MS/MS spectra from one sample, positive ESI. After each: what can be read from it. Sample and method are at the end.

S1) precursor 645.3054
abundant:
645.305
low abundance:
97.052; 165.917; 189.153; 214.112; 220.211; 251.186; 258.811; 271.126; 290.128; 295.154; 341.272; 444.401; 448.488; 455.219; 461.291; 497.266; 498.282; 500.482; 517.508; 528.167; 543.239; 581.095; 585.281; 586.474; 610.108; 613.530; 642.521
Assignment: Ion formula probably C37H42N4NaO5+. This ion alone may not settle the call. Observed at 500 s.

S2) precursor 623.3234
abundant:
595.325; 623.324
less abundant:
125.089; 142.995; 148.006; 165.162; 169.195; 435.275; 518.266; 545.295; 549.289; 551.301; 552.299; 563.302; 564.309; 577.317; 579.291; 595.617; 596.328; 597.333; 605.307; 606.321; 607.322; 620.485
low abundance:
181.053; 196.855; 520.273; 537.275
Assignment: Ion formula probably C37H43N4O5+. Class: Tetrapyrroles and derivatives. (p = 0.88). Observed at 500 s.
Chance of each structure for C37H42N4O5 [M+H]+: CCc1c2c3[nH]c1cc1nc(cc4[nH]c(c(C)c5nc(c3C=C2O)C(CCC(=O)O)C5C)c(C)c4C(C)O)C(C=O)=C1CC(C)C (0.14) | CCc1c2c3[nH]c1cc1nc(cc4nc(c(C)c5[nH]c(c3C=C2O)C(CCC(=O)O)C5C)C(C)=C4C(C)O)C(C=O)=C1CC(C)C (0.06) | other (0.80)
Assigned peaks: m/z 623.324 C37H43N4O5+ (precursor) | m/z 595.325 C36H43N4O4+ (loss of CO) | m/z 577.317 C36H41N4O3+ (loss of CH2O2) | m/z 563.302 C35H39N4O3+ (loss of C2H4O2) | m/z 551.301 C34H39N4O3+ (loss of C3H4O2) | m/z 549.289 C34H37N4O3+ (loss of C3H6O2) | m/z 545.295 C35H37N4O2+ (loss of C2H6O3) | m/z 537.275 C34H37N2O4+ (loss of C3H6N2O) | m/z 435.275 C26H35N4O2+ | m/z 169.195 C12H25+

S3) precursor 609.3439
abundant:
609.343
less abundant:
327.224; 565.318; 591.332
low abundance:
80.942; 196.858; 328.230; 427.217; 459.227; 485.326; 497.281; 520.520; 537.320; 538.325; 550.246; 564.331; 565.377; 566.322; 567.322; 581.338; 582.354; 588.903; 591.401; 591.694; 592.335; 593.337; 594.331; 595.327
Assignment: Ion formula probably C37H45N4O4+. (p = 0.59). Observed at 500 s.
Assigned peaks: m/z 609.343 C37H45N4O4+ (precursor) | m/z 595.327 C36H43N4O4+ (loss of CH2) | m/z 591.332 C37H43N4O3+ (loss of H2O) | m/z 567.322 C36H43N2O4+ (loss of CH2N2) | m/z 565.318 C35H41N4O3+ (loss of C2H4O) | m/z 537.320 C34H41N4O2+ (loss of C3H4O2) | m/z 497.281 C32H37N2O3+ | m/z 485.326 C31H41N4O+ | m/z 459.227 C28H31N2O4+

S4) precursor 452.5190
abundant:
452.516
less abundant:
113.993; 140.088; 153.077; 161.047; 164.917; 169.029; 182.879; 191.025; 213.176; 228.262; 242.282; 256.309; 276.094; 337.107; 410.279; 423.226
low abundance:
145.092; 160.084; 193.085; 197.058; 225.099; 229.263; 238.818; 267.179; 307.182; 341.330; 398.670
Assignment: Ion formula probably C31H66N+. Some main peaks are unassigned, so the spectrum may be mixed. Observed at 540 s.

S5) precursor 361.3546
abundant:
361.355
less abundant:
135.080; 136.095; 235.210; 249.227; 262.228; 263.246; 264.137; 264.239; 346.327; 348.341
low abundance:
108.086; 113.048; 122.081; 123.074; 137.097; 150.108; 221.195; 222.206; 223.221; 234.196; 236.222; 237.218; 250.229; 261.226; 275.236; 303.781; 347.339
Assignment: Fragments with one fitting formula: 137.097 C9H13O+, 122.081 C4H12NO3+. No formula scored well. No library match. Observed at 618 s.

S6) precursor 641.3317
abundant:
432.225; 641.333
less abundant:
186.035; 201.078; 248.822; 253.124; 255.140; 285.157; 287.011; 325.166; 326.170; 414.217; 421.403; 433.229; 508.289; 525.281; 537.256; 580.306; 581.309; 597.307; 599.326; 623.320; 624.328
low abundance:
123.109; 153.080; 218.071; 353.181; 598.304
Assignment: Precursor loses H2O to 623.320, C2H4O2 to 581.309. Ranked ion formulas (unconfirmed): C37H45N4O6+ (89% of fragment height). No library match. Observed at 430 s.

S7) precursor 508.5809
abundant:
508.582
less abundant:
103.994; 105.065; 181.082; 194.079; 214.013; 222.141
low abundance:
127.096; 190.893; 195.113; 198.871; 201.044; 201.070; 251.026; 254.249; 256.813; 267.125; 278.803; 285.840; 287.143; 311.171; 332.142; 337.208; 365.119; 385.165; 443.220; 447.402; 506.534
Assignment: Ion formula probably C35H74N+. Observed at 612 s.

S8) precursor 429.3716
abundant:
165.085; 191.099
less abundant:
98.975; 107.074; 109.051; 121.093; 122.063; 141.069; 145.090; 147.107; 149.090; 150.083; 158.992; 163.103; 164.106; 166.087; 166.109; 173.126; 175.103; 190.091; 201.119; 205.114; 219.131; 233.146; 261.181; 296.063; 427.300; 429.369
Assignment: Ion formula C29H49O2+; adduct and structure open. This scan alone may not settle the call. Some main peaks are unassigned, so the spectrum may be mixed. Observed at 593 s.

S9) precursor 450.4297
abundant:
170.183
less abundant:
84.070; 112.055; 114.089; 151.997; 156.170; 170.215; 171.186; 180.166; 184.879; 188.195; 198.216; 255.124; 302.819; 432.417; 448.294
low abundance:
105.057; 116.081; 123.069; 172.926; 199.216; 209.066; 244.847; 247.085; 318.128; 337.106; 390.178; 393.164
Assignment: Precursor loses H2O to 432.417. Fragments with one fitting formula: 116.081 C4H10N3O+. No formula scored well. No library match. Observed at 551 s.

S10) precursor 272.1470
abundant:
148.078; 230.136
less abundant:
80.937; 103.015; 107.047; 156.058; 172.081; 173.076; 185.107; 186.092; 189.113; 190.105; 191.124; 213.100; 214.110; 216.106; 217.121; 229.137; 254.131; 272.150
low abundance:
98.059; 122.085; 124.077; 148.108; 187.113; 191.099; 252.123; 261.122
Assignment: Precursor loses C2H2O to 230.136. No formula scored well. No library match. Observed at 783 s.

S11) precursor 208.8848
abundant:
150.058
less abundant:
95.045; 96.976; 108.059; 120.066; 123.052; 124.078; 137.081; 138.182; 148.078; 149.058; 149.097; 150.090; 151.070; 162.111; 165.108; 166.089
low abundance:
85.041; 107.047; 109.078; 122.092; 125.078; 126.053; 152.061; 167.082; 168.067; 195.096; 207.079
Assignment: No formula scored well. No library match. Observed at 777 s.

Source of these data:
Source: Porites
Mass spectrometer: maXis
Study design: Coral (Porites) samples were collected to allow 3D visualization of the coral metabolome.
Material: coral tissue
Study: 3D Coral Metabolomics
Accession: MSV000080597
